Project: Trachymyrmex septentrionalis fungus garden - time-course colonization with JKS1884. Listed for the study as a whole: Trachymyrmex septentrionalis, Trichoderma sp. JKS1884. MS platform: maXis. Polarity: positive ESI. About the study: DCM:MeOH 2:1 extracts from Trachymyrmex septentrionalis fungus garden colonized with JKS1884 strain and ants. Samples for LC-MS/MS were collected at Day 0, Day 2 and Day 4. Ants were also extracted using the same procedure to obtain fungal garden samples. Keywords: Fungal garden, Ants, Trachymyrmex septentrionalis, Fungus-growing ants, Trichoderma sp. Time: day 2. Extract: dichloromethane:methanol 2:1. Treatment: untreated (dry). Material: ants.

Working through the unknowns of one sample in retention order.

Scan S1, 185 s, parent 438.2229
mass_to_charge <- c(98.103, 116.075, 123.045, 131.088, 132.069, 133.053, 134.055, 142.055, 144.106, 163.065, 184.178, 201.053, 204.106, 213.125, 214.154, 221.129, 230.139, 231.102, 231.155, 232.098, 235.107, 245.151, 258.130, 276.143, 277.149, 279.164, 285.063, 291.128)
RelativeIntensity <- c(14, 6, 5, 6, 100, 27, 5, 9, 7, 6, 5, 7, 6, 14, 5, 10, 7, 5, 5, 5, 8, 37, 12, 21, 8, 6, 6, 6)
annotation <- c(NA, NA, "C7H7O2+", NA, "C8H8N2+•", "C8H7NO+•", NA, NA, NA, NA, NA, "C7H9N2O5+", NA, "C10H17N2O3+", NA, "C12H17N2O2+", "C11H20NO4+", "C14H15O3+", NA, "C13H14NO3+", NA, "C11H21N2O4+ (loss of C10H11NO3)", NA, NA, NA, NA, NA, NA)
Assignment: Ion C21H32N3O7+, likely [M+H]+ of C21H31N3O7; structure open. This scan alone may not settle the call.
Candidates, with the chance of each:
- CC(C)CC(NC(=O)C(N)CC(CO)C(=O)O)C(=O)NC(Cc1ccccc1)C(=O)O as [M+H]+ (in silico): 6%
- Pyloricidin C, CC(C)CC(N)C(=O)NC(CO)C(O)C(O)C(O)C(=O)NC(CC(=O)O)c1ccccc1 as [M+H-H2O]+: 4%
- something else: 90%

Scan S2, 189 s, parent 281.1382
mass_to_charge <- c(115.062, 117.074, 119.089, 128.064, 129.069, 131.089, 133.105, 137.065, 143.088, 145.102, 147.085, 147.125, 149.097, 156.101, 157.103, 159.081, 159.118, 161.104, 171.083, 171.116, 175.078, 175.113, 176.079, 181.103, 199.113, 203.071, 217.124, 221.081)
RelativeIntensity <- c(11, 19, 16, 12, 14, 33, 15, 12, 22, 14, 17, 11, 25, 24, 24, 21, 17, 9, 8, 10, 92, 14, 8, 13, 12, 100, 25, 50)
annotation <- c(NA, NA, NA, NA, NA, NA, NA, NA, NA, "C11H13+ (loss of C4H8O5)", NA, NA, "C10H13O+ (loss of C5H8O4)", NA, "C12H13+ (loss of C3H8O5)", "C11H11O+ (loss of C4H10O4)", "C12H15+ (loss of C3H6O5)", NA, NA, NA, NA, "C12H15O+ (loss of C3H6O4)", NA, "C14H13+ (loss of CH8O5)", "C14H15O+ (loss of CH6O4)", "C12H11O3+ (loss of C3H10O2)", "C14H17O2+ (loss of CH2O2 + H2O)", "C12H13O4+ (loss of C3H8O)")
Assignment: Composition C15H21O5+; not identified further. Likely class: Prenol lipids. This scan alone may not settle the call.
Candidates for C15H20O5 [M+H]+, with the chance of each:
- Koningic acid, CC(C)C1CCC2(CO2)C2C(=O)OCC(C(=O)O)=CC12: 14%
- CC(C)C1CCC2=C(C(=O)OC2)C1C=C(CO)C(=O)O: 11%
- something else: 75%

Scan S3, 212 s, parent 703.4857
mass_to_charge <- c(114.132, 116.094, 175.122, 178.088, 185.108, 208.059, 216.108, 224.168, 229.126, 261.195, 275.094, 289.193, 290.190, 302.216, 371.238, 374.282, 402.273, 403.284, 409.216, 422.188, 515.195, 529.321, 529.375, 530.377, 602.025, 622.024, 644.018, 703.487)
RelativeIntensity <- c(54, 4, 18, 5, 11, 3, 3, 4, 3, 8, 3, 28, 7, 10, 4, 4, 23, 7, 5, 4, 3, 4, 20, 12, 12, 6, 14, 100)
annotation <- c(NA, NA, NA, "C10H12NO2+", "C12H13N2+", NA, NA, NA, NA, NA, NA, "C17H25N2O2+", NA, NA, NA, "C22H36N3O2+", "C18H36N5O5+", NA, NA, NA, NA, NA, NA, NA, NA, NA, NA, "C36H63N8O6+ (precursor)")
Assignment: Best ion formula, uncertain: C36H63N8O6+.
Candidates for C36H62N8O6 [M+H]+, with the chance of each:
- CCC(C)C(C(=O)NC(CCCN=C(N)N)C(=O)O)N(C)C(=O)C(CC(C)C)NC(=O)C(Cc1ccccc1)NC(=O)C(CC(C)C)N(C)C: 16%
- something else: 84%
